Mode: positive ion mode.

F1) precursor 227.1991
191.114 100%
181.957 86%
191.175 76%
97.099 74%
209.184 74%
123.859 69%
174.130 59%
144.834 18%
The ion is C14H27O2+. This scan alone may not settle the call. Much of the strong signal is not assigned to this ion. Observed at 306 s.

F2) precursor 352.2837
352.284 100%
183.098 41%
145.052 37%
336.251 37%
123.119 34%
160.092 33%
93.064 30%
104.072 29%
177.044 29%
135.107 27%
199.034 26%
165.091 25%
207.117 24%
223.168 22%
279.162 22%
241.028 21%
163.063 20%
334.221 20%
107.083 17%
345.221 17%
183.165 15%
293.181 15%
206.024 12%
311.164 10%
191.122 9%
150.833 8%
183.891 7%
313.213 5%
Tentative composition C21H38NO3+. Observed at 315 s.

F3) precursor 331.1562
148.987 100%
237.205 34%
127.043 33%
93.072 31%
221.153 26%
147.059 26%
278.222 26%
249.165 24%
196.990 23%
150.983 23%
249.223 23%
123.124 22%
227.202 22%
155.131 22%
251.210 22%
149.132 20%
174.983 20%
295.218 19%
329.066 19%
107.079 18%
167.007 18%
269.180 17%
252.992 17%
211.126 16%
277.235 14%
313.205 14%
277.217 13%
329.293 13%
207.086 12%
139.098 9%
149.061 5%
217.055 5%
Tentative composition C14H28NaO5S+. This scan alone may not settle the call. Observed at 316 s.

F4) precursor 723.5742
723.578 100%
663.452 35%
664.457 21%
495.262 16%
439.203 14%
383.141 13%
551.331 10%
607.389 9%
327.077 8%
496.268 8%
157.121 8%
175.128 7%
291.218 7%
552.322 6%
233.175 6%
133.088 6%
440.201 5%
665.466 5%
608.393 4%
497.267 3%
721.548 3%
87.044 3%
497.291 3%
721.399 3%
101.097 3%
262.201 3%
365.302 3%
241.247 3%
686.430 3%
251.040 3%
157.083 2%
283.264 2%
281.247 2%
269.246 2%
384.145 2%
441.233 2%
Fragments with one fitting formula: 87.044 C4H7O2+. Observed at 558 s.

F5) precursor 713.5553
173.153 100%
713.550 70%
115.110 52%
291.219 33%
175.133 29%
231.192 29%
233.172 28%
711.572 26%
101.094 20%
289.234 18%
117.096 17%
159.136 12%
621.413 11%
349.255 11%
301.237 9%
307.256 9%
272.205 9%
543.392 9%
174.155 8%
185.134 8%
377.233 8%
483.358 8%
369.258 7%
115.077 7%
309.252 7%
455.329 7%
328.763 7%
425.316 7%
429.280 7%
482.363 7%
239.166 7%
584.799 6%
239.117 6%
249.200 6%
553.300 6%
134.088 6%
Unknown. Observed at 586 s.

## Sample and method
Sample origin: Homo sapiens
Acquired on: maXis
Preparation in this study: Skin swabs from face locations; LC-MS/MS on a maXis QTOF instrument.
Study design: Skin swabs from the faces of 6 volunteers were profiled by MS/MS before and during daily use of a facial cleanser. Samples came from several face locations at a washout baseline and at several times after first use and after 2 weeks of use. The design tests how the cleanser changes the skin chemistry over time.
Treatment: no cleanser (washout, water only)
Material: facial skin swab
Time: end of washout, week 4
Dataset: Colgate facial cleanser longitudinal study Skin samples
